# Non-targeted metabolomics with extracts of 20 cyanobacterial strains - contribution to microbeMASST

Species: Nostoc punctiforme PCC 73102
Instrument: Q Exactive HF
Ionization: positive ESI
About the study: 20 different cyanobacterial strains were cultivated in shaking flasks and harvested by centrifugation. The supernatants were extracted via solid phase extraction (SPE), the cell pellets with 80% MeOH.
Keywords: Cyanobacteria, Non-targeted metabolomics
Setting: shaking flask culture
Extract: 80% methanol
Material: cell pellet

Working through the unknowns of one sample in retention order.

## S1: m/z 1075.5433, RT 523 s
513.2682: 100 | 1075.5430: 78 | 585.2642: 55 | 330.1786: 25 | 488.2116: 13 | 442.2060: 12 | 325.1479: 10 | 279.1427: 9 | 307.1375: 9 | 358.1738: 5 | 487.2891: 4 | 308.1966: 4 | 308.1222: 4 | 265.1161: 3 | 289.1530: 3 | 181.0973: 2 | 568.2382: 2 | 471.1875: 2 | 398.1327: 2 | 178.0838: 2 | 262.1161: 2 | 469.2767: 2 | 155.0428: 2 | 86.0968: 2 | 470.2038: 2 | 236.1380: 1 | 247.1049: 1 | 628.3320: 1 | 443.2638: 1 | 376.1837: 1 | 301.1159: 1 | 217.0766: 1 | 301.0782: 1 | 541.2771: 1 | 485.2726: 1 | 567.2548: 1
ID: Ion formula probably C51H76N10NaO14+. (p = 0.51).
Possible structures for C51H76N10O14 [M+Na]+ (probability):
Nostopeptolide 1052, CCC(C)C(NC(C)=O)C(=O)NC1COC(=O)C2CCCN2C(=O)C(Cc2ccc(O)cc2)NC(=O)C(CC(N)=O)NC(=O)CNC(=O)C(CC(C)C)NC(=O)CC(=O)C(CC(C)C)NC(=O)C2CC(C)CN2C1=O: 0.12
something else: 0.88

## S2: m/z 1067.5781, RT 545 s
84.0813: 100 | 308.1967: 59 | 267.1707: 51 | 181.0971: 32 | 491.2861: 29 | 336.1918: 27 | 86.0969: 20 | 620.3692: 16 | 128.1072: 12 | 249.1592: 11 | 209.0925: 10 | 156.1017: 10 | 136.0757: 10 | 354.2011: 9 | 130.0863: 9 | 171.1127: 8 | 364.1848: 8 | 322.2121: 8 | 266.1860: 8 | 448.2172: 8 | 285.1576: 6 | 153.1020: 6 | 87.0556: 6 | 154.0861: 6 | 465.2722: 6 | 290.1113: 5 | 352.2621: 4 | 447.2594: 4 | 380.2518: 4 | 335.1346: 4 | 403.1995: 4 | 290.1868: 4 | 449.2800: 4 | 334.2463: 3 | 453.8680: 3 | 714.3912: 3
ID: [M+H]+ of C52H78N10O14; a weak lead is Nostopeptolide A2, CCCC(=O)NC(C(=O)NC1COC(=O)C2CCCN2C(=O)C(Cc2ccc(O)cc2)NC(=O)C(CC(N)=O)NC(=O)CNC(=O)C(CC(C)C)NC(=O)CC(=O)C(CC(C)C)NC(=O)C2CC(C)CN2C1=O)C(C)C or something close to it. (p = 0.51)

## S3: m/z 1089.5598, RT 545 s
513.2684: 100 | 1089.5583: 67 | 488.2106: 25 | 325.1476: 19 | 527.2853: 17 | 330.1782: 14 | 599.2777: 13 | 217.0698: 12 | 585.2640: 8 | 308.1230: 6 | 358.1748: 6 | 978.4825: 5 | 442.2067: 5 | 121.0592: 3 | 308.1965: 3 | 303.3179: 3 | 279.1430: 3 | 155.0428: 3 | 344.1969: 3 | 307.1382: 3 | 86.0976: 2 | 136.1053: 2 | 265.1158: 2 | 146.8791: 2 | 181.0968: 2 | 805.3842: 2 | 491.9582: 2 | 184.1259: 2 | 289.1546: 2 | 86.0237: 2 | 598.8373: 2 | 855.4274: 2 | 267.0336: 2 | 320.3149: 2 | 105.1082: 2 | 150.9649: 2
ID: [M+Na]+ of C52H78N10O14; a weak lead is Nostopeptolide A2, CCCC(=O)NC(C(=O)NC1COC(=O)C2CCCN2C(=O)C(Cc2ccc(O)cc2)NC(=O)C(CC(N)=O)NC(=O)CNC(=O)C(CC(C)C)NC(=O)CC(=O)C(CC(C)C)NC(=O)C2CC(C)CN2C1=O)C(C)C or something close to it. This ion alone may not settle the call. (p = 0.51)
